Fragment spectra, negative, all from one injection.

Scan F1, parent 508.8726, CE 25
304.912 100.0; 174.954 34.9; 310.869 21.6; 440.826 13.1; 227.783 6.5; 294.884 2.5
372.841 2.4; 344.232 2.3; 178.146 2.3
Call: Reads as inorganic or metal-containing ion. Confidence 0.80. Eluted at 23.4 min.

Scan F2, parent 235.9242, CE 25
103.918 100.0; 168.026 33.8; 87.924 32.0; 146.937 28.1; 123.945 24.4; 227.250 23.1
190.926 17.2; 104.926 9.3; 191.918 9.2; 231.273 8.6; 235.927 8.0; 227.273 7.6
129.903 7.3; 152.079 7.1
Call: Reads as inorganic or metal-containing ion. Confidence 0.80. Eluted at 23.5 min.

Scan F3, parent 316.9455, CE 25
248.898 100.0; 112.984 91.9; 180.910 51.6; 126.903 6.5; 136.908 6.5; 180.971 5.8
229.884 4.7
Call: Reads as inorganic or metal-containing ion. Confidence 0.80. The spectrum may be mixed. Eluted at 23.5 min.

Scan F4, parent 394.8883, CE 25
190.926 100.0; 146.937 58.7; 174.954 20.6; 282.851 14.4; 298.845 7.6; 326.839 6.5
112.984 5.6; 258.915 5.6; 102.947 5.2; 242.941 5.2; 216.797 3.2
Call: Reads as inorganic or metal-containing ion. Confidence 0.80. Eluted at 23.5 min.

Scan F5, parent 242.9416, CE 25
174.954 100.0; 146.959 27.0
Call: Reads as inorganic or metal-containing ion. A better scan would help confirm this. Confidence 0.78. Eluted at 23.6 min.

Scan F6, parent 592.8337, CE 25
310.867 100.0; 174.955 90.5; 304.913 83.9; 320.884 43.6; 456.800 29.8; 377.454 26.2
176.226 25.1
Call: Reads as inorganic or metal-containing ion. Confidence 0.80. Eluted at 23.5 min.

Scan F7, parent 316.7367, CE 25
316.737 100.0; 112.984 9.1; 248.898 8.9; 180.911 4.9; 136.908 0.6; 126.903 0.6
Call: Reads as inorganic or metal-containing ion. Confidence 0.80. Eluted at 23.5 min.

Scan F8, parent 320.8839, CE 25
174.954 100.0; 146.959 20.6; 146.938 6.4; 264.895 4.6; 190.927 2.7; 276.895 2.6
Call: Reads as inorganic or metal-containing ion. Confidence 0.80. Eluted at 23.5 min.

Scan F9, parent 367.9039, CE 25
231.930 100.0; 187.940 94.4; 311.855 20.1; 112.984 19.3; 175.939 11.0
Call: Reads as inorganic or metal-containing ion. Confidence 0.80. Eluted at 23.5 min.

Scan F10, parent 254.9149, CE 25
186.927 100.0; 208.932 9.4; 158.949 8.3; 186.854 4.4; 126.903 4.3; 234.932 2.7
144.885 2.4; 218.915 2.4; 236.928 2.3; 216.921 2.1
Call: Reads as inorganic or metal-containing ion. Confidence 0.80. The spectrum may be mixed. Eluted at 23.5 min.

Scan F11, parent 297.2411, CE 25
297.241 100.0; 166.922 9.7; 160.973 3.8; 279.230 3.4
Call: Composition C18H33O3-; not identified further. A better scan would help confirm this. Eluted at 23.5 min.

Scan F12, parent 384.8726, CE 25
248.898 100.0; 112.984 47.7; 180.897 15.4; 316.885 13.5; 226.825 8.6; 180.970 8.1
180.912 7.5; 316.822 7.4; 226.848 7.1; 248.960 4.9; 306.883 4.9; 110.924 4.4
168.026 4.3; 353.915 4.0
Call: Reads as inorganic or metal-containing ion. Confidence 0.80. The spectrum may be mixed. Eluted at 23.5 min.

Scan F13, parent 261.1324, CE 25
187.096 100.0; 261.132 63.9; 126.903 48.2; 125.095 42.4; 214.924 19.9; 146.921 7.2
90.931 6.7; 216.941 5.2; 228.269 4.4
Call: Best ion formula, uncertain: C12H21O6-. A better scan would help confirm this. Confidence 0.83. Eluted at 23.5 min.
Peak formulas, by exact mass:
261.132: C12H21O6- (precursor)
187.096: C9H15O4- (C3H6O2 lost)
125.095: C8H13O-

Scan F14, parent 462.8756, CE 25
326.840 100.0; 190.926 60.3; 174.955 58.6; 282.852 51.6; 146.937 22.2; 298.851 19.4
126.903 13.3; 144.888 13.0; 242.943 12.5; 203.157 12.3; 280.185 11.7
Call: Reads as inorganic or metal-containing ion. Confidence 0.80. Eluted at 23.5 min.

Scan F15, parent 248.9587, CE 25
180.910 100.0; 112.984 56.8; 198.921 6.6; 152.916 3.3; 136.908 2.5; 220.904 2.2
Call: Reads as inorganic or metal-containing ion. Confidence 0.80. The spectrum may be mixed. Eluted at 23.5 min.

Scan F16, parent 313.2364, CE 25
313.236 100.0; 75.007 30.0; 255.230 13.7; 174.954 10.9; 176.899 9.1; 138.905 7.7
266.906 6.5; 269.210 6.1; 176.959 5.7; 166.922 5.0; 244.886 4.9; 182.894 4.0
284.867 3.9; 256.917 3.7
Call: Likely formula C18H34O4 ([M-H]-, ion C18H33O4-). Eluted at 23.5 min.

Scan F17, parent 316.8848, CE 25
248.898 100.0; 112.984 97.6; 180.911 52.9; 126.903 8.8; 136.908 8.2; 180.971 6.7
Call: Reads as inorganic or metal-containing ion. Confidence 0.80. The spectrum may be mixed. Eluted at 23.5 min.

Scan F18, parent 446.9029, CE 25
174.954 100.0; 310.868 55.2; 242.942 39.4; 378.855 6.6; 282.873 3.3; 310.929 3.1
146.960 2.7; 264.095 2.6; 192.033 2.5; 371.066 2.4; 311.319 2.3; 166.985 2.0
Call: Reads as inorganic or metal-containing ion. Confidence 0.80. Eluted at 23.5 min.

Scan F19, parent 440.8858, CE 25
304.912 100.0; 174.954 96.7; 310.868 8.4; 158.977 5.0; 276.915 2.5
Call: Reads as inorganic or metal-containing ion. A better scan would help confirm this. Confidence 0.78. Eluted at 23.5 min.

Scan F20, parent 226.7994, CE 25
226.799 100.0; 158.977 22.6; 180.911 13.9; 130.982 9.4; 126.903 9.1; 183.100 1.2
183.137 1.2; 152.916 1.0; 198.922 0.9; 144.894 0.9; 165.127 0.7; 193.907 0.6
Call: Reads as inorganic or metal-containing ion. Confidence 0.80. Eluted at 23.5 min.

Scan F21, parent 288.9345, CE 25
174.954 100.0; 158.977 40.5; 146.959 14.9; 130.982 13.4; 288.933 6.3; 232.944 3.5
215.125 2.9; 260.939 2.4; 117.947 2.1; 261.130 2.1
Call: Reads as inorganic or metal-containing ion. Confidence 0.80. Eluted at 23.5 min.

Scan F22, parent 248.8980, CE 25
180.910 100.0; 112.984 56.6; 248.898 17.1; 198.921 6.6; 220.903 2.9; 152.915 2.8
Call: Reads as inorganic or metal-containing ion. Confidence 0.80. The spectrum may be mixed. Eluted at 23.5 min.

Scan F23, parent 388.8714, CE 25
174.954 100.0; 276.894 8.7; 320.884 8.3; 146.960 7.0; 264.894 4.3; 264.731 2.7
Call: Reads as inorganic or metal-containing ion. Confidence 0.80. Eluted at 23.5 min.

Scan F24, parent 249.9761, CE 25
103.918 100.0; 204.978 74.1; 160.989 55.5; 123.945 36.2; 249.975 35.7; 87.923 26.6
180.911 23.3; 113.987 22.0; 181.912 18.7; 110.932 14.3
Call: Reads as inorganic or metal-containing ion. Confidence 0.80. Eluted at 23.5 min.

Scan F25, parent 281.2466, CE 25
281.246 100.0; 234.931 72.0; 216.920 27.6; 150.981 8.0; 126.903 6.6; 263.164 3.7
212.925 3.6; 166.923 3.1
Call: Reads as inorganic or metal-containing ion. Confidence 0.80. The spectrum may be mixed. Eluted at 23.5 min.

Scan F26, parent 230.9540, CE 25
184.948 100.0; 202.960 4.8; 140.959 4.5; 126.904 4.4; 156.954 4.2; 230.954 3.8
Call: Reads as inorganic or metal-containing ion. Confidence 0.80. Eluted at 23.5 min.

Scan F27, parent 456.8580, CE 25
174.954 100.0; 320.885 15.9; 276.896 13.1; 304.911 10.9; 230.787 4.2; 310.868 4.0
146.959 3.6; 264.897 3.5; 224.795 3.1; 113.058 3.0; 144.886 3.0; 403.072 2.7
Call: Reads as inorganic or metal-containing ion. Confidence 0.80. Eluted at 23.5 min.

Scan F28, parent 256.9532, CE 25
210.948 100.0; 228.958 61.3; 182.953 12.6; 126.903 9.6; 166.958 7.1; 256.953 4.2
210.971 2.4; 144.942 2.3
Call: Reads as inorganic or metal-containing ion. Confidence 0.80. Eluted at 23.6 min.

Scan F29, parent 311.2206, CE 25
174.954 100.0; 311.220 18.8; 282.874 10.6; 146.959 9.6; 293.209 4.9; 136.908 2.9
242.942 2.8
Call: Best ion formula, uncertain: C18H31O4-. The call may need more than this one scan. Some main peaks are unassigned, so the spectrum may be mixed. The spectrum may be mixed. Eluted at 23.5 min.

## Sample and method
Organism or sample type: Mus musculus
Mass spectrometer: Thermo Q Exactive Plus Orbitrap
Sample metadata: material: liver; treatment: high-fat diet; genotype: LBP overexpression knock-in (LBP KI/KI); method: negative mode, reversed phase C18; time: 16 weeks; chromatography: Reversed phase; ACQUITY UPLC CSH C18 (100 x 2.1mm,1.7um)
Dataset: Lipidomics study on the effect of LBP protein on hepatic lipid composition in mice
